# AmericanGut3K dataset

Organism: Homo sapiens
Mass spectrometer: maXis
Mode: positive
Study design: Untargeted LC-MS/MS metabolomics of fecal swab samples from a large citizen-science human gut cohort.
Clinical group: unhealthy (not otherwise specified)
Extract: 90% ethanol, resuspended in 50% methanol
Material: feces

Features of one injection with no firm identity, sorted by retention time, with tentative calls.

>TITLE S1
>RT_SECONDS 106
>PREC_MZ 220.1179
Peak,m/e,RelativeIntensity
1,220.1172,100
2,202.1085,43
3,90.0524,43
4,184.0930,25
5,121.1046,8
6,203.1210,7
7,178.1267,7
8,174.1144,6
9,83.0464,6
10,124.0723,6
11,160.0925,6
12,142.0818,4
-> The ion is C9H18NO5+. A better scan would help confirm this.

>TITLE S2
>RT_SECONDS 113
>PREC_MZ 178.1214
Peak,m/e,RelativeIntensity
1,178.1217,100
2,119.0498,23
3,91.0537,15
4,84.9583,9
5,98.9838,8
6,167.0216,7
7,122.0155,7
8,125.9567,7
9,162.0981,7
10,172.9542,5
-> The ion is C11H16NO+. A better scan would help confirm this.

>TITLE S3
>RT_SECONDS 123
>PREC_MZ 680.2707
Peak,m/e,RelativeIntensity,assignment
1,438.2588,100,C25H37NNaO4+
2,600.3159,48,C31H47NNaO9+
3,292.2027,43,C19H27NNa+
4,439.2610,33,
5,204.1040,24,C9H18NO2S+
6,601.3109,21,
7,680.2634,14,C31H47NNaO12S+ (precursor)
8,420.2538,12,
9,293.1979,11,C17H27NO3+•
10,275.1849,11,C14H27O5+
11,622.0129,9,
12,127.0367,9,C4H8NaO3+
13,146.0377,9,
14,421.2200,8,
15,440.2668,7,
16,602.3511,7,
17,640.9861,7,
18,414.4014,7,
19,370.4142,7,
20,602.0108,7,
21,602.3166,7,
22,371.9758,7,
-> Ion formula probably C31H47NNaO12S+. Estimated probability 0.63.

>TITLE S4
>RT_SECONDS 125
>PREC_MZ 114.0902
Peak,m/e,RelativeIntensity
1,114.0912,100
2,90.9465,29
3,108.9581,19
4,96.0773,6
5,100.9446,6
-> Reads as inorganic or metal-containing ion. A better scan would help confirm this. Estimated probability 0.59.

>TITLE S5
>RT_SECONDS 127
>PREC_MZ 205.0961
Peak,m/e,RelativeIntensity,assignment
1,188.0702,100,C11H10NO2+
2,205.0953,24,C11H13N2O2+ (precursor)
3,159.0901,19,
4,146.0611,18,
5,169.1188,10,
6,173.0842,10,
7,186.0101,9,
8,117.0587,8,
9,143.0710,7,
10,180.9829,7,
11,189.0776,7,
12,147.0729,6,
13,147.0581,6,
14,170.0603,6,C11H8NO+
15,187.9989,6,
16,191.0226,5,
-> Likely Tryptophan, NC(Cc1c[nH]c2ccccc12)C(=O)O (C11H12N2O2, [M+H]+). Likely class: Indoles and derivatives. A better scan would help confirm this. Estimated probability 0.86.
Chance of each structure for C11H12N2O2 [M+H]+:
  Tryptophan, NC(Cc1c[nH]c2ccccc12)C(=O)O 0.86
  other 0.14

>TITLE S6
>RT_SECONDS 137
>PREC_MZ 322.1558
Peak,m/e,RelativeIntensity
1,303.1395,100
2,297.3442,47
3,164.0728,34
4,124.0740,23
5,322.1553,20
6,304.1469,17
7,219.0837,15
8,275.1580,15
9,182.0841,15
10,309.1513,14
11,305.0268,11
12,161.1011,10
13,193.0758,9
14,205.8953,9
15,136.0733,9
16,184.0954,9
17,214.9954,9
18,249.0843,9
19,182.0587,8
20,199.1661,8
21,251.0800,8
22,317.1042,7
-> Ion formula probably C19H20N3O2+. A better scan would help confirm this.

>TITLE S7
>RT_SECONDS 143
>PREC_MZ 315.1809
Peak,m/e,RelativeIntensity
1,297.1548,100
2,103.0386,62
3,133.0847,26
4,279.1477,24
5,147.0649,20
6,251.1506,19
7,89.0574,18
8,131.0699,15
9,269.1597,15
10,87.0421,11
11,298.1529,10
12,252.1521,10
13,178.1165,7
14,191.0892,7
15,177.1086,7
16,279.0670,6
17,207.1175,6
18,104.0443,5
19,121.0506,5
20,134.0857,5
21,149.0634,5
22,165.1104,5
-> Reads as magnesium adduct ion (MgC15H31O3S+). Estimated probability 0.50.

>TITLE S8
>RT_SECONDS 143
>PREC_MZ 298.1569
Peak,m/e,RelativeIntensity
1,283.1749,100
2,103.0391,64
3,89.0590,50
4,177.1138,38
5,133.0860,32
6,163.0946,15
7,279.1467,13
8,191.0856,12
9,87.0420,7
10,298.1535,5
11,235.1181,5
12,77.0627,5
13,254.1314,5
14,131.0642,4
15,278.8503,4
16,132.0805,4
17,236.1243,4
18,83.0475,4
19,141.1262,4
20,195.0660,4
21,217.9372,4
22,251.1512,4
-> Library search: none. Formula: undetermined. Low-mass fragments fit 89.0590 C4H9O2+. Often a marker: 89.0590 (polyethylene glycol unit); isomers are possible.

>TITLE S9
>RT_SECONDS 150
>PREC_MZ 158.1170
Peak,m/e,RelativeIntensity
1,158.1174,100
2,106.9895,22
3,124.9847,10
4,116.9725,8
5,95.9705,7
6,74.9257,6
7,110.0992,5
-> Ion formula probably C8H16NO2+. A better scan would help confirm this.

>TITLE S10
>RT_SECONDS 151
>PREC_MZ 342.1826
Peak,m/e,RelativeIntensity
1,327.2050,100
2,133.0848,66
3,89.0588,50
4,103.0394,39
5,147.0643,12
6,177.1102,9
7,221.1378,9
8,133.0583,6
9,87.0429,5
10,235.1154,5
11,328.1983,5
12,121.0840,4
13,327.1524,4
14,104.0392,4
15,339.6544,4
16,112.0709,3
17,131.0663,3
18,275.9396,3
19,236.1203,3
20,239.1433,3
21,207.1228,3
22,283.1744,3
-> Reads as magnesium adduct ion (MgC18H28N3S+). Estimated probability 0.64.

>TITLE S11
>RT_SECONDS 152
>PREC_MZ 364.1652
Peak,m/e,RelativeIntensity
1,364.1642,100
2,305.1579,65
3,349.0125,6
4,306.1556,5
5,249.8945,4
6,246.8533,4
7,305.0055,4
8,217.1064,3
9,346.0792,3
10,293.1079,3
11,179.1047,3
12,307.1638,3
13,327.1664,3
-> Ion formula probably C21H22N3O3+. A better scan would help confirm this.

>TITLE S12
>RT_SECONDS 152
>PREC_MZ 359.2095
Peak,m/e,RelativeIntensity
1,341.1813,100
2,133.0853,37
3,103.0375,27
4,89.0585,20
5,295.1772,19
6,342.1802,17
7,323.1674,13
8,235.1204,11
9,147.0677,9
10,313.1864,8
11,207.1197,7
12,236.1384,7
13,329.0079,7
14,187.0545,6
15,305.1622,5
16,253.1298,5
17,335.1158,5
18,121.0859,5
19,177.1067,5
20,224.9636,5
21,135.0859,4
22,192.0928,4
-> Reads as magnesium adduct ion (MgC17H35O4S+). Estimated probability 0.81.

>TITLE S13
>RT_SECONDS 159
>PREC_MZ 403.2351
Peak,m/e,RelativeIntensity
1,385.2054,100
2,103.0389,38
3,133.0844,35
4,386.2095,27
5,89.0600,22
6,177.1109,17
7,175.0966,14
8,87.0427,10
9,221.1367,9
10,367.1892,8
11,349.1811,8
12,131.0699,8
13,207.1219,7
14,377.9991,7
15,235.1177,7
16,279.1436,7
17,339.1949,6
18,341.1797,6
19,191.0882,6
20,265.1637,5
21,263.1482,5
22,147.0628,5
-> Reads as magnesium adduct ion (MgC14H36N4O6Na+). Estimated probability 0.73.

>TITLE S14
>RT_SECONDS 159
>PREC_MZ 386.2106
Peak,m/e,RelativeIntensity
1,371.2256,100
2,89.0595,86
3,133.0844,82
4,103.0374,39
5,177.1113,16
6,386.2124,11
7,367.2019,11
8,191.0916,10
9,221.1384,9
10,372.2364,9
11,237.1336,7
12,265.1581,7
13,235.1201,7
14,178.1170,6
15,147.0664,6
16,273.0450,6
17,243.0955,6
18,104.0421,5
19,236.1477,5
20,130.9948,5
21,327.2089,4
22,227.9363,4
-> Reads as magnesium adduct ion (MgC13H34N2O9+). A better scan would help confirm this. Estimated probability 0.70.

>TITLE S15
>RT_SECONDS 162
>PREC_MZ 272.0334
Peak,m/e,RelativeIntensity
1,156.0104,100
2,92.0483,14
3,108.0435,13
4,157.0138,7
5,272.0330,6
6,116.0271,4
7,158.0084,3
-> Tentatively sulfamethizole, Cc1nnc(NS(=O)(=O)c2ccc(N)cc2)s1 (C9H10N4O2S2, [M+H]+). The selected precursor is its M+1 isotope peak. Estimated probability 0.53.

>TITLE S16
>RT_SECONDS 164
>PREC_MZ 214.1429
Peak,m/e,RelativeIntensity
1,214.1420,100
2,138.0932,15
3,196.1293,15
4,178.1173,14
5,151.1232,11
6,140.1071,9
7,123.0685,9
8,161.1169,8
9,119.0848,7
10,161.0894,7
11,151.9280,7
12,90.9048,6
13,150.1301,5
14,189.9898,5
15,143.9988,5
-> The ion is C11H20NO3+. A better scan would help confirm this.

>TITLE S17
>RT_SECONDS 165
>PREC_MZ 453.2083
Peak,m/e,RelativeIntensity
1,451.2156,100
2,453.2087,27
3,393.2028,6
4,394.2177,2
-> Ion formula probably C24H31F2O6+. A better scan would help confirm this. Some main peaks are unassigned, so the spectrum may be mixed.

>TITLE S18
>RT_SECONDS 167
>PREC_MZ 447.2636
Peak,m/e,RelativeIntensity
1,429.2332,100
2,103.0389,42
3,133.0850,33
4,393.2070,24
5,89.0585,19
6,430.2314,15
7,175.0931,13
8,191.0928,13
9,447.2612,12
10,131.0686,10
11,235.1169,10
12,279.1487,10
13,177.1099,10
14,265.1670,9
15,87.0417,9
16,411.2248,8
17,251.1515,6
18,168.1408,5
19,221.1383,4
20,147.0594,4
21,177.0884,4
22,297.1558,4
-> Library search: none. Formula: undetermined. Low-mass fragments fit 103.0389 C4H7O3+, 89.0585 C4H9O2+. Often a marker: 89.0585 (polyethylene glycol unit); isomers are possible.

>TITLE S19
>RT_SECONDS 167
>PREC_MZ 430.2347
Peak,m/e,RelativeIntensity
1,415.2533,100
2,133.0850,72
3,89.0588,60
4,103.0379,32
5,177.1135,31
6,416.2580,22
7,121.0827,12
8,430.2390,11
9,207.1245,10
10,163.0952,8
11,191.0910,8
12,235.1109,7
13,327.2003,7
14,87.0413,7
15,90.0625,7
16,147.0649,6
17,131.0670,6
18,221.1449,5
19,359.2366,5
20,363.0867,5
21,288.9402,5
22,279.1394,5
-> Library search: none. Formula: undetermined. Low-mass fragments fit 103.0379 C4H7O3+, 89.0588 C4H9O2+. Often a marker: 89.0588 (polyethylene glycol unit); isomers are possible.

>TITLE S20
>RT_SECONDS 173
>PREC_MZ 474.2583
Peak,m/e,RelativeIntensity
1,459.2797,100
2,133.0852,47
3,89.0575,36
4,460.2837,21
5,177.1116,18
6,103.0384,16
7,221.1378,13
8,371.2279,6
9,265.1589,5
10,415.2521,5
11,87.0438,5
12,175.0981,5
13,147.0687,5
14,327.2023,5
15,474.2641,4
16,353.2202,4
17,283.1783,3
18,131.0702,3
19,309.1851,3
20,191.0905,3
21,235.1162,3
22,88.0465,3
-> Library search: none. Formula: undetermined. Low-mass fragments fit 103.0384 C4H7O3+, 87.0438 C4H7O2+.

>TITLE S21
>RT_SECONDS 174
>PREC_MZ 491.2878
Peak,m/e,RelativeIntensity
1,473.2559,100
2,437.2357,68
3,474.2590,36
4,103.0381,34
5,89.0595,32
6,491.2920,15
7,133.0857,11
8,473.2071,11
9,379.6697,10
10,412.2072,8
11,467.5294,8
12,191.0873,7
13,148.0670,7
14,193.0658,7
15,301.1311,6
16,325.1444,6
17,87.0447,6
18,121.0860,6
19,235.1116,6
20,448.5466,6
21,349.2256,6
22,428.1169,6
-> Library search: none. Formula: undetermined. Low-mass fragments fit 121.0860 C5H13O3+, 103.0381 C4H7O3+, 89.0595 C4H9O2+, 87.0447 C4H7O2+. Often a marker: 89.0595 (polyethylene glycol unit); isomers are possible.

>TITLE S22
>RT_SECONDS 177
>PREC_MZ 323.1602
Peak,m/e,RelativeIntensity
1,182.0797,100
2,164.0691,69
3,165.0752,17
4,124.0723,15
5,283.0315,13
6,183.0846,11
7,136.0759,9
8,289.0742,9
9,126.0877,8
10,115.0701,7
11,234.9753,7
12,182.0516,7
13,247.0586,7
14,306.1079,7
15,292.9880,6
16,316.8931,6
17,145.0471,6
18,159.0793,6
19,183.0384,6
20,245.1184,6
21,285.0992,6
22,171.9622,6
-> Ion formula probably C16H23N2O5+. A better scan would help confirm this.
